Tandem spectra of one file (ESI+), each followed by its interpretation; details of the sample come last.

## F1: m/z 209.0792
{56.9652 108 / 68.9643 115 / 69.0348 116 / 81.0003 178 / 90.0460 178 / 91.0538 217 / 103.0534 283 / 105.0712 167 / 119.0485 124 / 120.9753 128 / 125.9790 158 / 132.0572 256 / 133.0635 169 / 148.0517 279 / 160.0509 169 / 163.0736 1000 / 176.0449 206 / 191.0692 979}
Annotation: Mass differences fit H2O to 191.0692, CH2O2 to 163.0736. By mass alone: 103.0534 C8H7+, 91.0538 C7H7+. Often a marker: 91.0538 (benzyl or tropylium); isomers are possible.

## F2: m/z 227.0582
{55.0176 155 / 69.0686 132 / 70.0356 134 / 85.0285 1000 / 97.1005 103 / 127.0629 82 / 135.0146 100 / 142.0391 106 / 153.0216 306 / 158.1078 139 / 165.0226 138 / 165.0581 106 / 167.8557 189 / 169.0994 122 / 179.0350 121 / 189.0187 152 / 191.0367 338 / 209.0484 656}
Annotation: Mass differences fit H2O to 209.0484, 2 H2O to 191.0367. By mass alone: 85.0285 C4H5O2+, 55.0176 C3H3O+.

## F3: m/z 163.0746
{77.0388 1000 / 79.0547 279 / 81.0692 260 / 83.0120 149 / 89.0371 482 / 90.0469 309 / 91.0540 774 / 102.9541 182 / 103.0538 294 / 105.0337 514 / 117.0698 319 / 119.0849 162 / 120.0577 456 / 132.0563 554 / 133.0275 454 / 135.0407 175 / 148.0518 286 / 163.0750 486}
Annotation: Likely formula C10H10O2 ([M+H]+, ion C10H11O2+). (p = 0.77).
Peak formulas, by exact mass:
  163.0750 C10H11O2+ precursor
  148.0518 C9H8O2+•
  133.0275 C8H5O2+ (C2H6 lost)
  132.0563 C9H8O+•
  119.0849 C9H11+ (CO2 lost)
  117.0698 C9H9+ (CH2O2 lost)
  105.0337 C7H5O+ (C3H6O lost)
  103.0538 C8H7+ (C2H4O2 lost)
  91.0540 C7H7+ (C3H4O2 lost)
  90.0469 C7H6+•
  83.0120 C4H3O2+ (C6H8 lost)
  81.0692 C6H9+ (C4H2O2 lost)
  79.0547 C6H7+ (C4H4O2 lost)
  77.0388 C6H5+ (C4H6O2 lost)

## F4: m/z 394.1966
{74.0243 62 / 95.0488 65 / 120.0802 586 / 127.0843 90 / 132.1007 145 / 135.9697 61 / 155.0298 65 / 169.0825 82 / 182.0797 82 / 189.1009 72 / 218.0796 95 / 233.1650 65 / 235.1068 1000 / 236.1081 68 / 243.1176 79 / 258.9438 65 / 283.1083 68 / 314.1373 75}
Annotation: Likely formula C19H27N3O6 ([M+H]+, ion C19H28N3O6+). (p = 0.83).
Possible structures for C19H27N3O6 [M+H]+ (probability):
  Asp-Phe-Leu, CC(C)CC(NC(=O)C(Cc1ccccc1)NC(=O)C(N)CC(=O)O)C(=O)O (10%)
  Phe-Asp-Ile, CCC(C)C(NC(=O)C(CC(=O)O)NC(=O)C(N)Cc1ccccc1)C(=O)O (8%)
  Asp-Phe-Ile, CCC(C)C(NC(=O)C(Cc1ccccc1)NC(=O)C(N)CC(=O)O)C(=O)O (7%)
  Phe-Asp-Leu, CC(C)CC(NC(=O)C(CC(=O)O)NC(=O)C(N)Cc1ccccc1)C(=O)O (6%)
  something else (69%)
Peak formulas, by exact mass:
  314.1373 C18H20NO4+ (CH8N2O2 lost)
  283.1083 C16H15N2O3+ (C3H13NO3 lost)
  235.1068 C12H15N2O3+ (C7H13NO3 lost)
  233.1650 C14H21N2O+ (C5H7NO5 lost)
  189.1009 C11H13N2O+
  155.0298 C2H7N2O6+
  132.1007 C6H14NO2+
  120.0802 C8H10N+
  95.0488 C6H7O+
  74.0243 C2H4NO2+

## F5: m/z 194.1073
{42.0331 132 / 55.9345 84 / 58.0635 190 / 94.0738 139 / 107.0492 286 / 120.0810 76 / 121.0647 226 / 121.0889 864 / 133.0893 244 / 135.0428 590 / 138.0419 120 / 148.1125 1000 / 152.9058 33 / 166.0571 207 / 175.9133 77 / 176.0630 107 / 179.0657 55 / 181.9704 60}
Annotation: Unassigned.

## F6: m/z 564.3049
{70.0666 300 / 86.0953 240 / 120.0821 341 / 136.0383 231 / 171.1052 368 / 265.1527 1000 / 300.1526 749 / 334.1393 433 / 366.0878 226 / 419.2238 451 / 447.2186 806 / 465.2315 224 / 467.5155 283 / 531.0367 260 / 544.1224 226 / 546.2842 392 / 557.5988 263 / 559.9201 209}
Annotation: Best ion formula, uncertain: C28H48NNaO7P+. This spectrum alone may not be enough to confirm it.

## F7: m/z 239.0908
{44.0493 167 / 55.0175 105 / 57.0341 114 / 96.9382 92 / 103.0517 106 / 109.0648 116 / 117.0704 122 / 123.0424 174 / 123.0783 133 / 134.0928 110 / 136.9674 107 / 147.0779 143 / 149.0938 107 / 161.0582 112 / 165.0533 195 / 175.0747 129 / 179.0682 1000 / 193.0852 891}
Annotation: Composition C12H15O5+; not identified further.

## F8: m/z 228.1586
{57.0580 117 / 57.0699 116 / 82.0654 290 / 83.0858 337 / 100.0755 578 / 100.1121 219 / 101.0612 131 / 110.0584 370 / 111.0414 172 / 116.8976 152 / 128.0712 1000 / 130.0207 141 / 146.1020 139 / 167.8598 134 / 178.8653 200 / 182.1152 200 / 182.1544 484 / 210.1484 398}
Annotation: Likely formula C12H21NO3 ([M+H]+, ion C12H22NO3+). (p = 0.78).
Peak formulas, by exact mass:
  210.1484 C12H20NO2+ (H2O lost)
  182.1544 C11H20NO+ (CH2O2 lost)
  128.0712 C6H10NO2+ (C6H12O lost)
  100.1121 C6H14N+ (C6H8O3 lost)
  100.0755 C5H10NO+ (C7H12O2 lost)
  83.0858 C6H11+ (C6H11NO3 lost)
  82.0654 C5H8N+ (C7H14O3 lost)
  57.0699 C4H9+ (C8H13NO3 lost)

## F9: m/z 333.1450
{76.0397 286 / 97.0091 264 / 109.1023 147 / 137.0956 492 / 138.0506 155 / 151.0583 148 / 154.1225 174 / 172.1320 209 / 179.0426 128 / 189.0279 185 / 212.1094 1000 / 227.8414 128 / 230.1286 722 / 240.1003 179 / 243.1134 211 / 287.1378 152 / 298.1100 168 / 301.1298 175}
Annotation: By mass alone: 154.1225 C9H16NO+, 137.0956 C9H13O+, 76.0397 C2H6NO2+.

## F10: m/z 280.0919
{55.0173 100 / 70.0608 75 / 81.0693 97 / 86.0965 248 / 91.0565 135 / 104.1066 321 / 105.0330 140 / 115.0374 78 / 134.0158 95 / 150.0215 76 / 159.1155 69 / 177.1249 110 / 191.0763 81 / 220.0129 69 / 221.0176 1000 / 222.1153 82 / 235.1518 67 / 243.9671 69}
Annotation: Tentatively Glycero-3-phosphocholine, C[N+](C)(C)CCOP(=O)([O-])OCC(O)CO (C8H20NO6P, [M+Na]+). Class: Glycerophospholipids. (p = 0.58).
Possible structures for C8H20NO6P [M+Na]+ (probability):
  Glycero-3-phosphocholine, C[N+](C)(C)CCOP(=O)([O-])OCC(O)CO (58%)
  beta-glycerylphosphocholine, C[N+](C)(C)CCOP(=O)([O-])OC(CO)CO (13%)
  something else (29%)
Peak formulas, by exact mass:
  221.0176 C5H11NaO6P+ (C3H9N lost)
  105.0330 C7H5O+ (CH15NNaO5P lost)
  104.1066 C5H14NO+ (C3H6NaO5P lost)
  86.0965 C5H12N+ (C3H8NaO6P lost)
  81.0693 C6H9+ (C2H11NNaO6P lost)
  55.0173 C3H3O+

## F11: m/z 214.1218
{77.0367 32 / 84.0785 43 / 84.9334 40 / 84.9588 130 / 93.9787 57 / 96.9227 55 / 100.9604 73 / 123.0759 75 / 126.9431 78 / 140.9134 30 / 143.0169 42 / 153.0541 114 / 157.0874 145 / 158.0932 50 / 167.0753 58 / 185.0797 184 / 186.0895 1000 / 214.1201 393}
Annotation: Best ion formula, uncertain: C14H16NO+. This spectrum alone may not be enough to confirm it.

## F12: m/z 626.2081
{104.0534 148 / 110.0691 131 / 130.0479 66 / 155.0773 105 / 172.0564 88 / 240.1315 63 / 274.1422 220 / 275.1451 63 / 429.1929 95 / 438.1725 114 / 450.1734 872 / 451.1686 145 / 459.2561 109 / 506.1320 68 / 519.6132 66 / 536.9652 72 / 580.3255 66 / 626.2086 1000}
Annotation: Best ion formula, uncertain: C28H36NO15+. Class: Amaryllidaceae alkaloids. (p = 0.58).
Peak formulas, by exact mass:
  626.2086 C28H36NO15+ precursor
  451.1686 C18H29NO12+•
  450.1734 C22H28NO9+ (C6H8O6 lost)
  438.1725 C18H30O12+•
  429.1929 C27H27NO4+•
  274.1422 C16H20NO3+

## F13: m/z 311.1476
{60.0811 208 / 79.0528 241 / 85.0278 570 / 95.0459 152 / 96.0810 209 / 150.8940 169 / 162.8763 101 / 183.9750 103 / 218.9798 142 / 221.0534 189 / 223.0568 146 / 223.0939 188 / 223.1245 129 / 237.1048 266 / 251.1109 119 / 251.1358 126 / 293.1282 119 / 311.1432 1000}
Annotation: By mass alone: 96.0810 C6H10N+, 85.0278 C4H5O2+, 60.0811 C3H10N+. Often a marker: 85.0278 (the acylcarnitine marker); isomers are possible.

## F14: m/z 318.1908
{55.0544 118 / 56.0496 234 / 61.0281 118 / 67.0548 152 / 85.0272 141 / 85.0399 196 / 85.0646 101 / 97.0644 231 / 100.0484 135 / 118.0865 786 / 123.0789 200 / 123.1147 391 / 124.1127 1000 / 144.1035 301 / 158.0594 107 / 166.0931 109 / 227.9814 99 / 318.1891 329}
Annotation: Best ion formula, uncertain: C15H28NO6+. This spectrum alone may not be enough to confirm it. (p = 0.67).
Peak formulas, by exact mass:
  318.1891 C15H28NO6+ precursor
  158.0594 C10H8NO+ (C5H20O5 lost)
  97.0644 C6H9O+
  85.0646 C5H9O+
  67.0548 C5H7+
  61.0281 C2H5O2+
  55.0544 C4H7+

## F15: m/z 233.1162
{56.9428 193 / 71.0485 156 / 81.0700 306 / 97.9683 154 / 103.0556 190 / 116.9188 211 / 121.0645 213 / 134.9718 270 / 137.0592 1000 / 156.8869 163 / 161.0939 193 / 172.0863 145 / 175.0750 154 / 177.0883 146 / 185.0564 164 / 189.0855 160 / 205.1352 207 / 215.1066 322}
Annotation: Best ion formula, uncertain: C14H17O3+. Much of the strong signal is not assigned to this ion.

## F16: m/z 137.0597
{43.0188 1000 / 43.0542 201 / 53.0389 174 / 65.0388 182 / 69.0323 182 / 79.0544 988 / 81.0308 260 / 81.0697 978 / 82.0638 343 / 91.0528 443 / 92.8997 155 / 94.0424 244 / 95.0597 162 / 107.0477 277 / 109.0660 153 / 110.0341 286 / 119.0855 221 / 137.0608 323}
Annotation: Likely formula C8H8O2 ([M+H]+, ion C8H9O2+).

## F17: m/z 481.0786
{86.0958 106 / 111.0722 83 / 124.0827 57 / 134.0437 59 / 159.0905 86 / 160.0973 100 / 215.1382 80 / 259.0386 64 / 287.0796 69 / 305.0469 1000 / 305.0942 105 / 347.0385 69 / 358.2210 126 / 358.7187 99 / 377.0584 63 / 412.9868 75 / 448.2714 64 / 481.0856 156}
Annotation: Mass differences fit C6H8O6 to 305.0469. By mass alone: 86.0958 C5H12N+.

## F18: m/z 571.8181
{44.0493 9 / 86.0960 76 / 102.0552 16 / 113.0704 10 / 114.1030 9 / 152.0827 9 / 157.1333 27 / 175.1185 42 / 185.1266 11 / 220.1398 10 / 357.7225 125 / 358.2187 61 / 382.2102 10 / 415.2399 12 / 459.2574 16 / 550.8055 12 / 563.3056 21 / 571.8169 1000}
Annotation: By mass alone: 157.1333 C8H17N2O+, 113.0704 C5H9N2O+, 102.0552 C4H8NO2+, 86.0960 C5H12N+, 44.0493 C2H6N+. Often a marker: 86.0960 (leucine or isoleucine immonium); isomers are possible.

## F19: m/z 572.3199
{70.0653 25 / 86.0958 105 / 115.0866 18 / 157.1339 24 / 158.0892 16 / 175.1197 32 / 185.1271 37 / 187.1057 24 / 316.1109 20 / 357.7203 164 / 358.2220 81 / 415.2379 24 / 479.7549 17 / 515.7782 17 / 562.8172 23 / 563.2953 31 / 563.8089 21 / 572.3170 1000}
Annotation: By mass alone: 115.0866 C5H11N2O+, 86.0958 C5H12N+, 70.0653 C4H8N+. Often a marker: 86.0958 (leucine or isoleucine immonium), 70.0653 (proline immonium); isomers are possible.

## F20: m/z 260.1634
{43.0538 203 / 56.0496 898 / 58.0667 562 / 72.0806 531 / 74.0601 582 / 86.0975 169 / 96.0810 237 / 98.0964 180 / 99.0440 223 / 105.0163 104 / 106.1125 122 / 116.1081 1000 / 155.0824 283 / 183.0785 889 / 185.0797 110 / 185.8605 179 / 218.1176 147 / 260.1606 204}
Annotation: By mass alone: 99.0440 C5H7O2+, 98.0964 C6H12N+, 96.0810 C6H10N+, 74.0601 C3H8NO+, 72.0806 C4H10N+, 56.0496 C3H6N+, 43.0538 C3H7+.

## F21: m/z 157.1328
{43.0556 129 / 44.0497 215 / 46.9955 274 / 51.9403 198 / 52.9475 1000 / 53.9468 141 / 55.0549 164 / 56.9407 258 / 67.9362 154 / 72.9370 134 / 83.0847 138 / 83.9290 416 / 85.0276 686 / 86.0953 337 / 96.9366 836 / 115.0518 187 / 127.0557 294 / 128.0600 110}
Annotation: By mass alone: 83.0847 C6H11+, 44.0497 C2H6N+.

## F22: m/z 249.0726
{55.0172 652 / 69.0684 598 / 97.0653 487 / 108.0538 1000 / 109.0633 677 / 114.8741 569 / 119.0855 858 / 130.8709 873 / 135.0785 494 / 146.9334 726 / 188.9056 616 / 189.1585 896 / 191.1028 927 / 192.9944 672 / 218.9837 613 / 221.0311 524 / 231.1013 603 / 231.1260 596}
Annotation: Mass differences fit C2H8NO4P to 108.0538. By mass alone: 119.0855 C9H11+, 55.0172 C3H3O+.

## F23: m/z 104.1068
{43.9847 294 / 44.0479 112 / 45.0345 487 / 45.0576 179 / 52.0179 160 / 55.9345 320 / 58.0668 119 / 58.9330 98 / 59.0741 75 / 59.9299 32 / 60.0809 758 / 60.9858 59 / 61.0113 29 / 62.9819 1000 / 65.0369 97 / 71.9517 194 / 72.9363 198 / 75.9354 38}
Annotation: Composition C5H14NO+; not identified further. Possibly formed in the source. Much of the strong signal is not assigned to this ion.

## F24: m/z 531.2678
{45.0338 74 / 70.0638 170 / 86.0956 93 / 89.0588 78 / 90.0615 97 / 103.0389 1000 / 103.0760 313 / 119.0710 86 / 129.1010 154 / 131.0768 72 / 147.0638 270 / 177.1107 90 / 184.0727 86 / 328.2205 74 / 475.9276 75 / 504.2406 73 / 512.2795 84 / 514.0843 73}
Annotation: By mass alone: 103.0389 C4H7O3+, 86.0956 C5H12N+, 45.0338 C2H5O+.

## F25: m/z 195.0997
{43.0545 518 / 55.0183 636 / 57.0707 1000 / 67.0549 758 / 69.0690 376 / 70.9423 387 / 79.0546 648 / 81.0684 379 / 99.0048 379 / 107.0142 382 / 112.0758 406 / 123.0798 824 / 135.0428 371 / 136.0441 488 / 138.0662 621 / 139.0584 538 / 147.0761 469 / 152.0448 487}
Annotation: By mass alone: 152.0448 C6H6N3O2+, 138.0662 C6H8N3O+, 55.0183 C3H3O+, 43.0545 C3H7+.

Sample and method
Source: Homo sapiens
Acquired on: 6545 Q-TOF LC/MS
Dataset: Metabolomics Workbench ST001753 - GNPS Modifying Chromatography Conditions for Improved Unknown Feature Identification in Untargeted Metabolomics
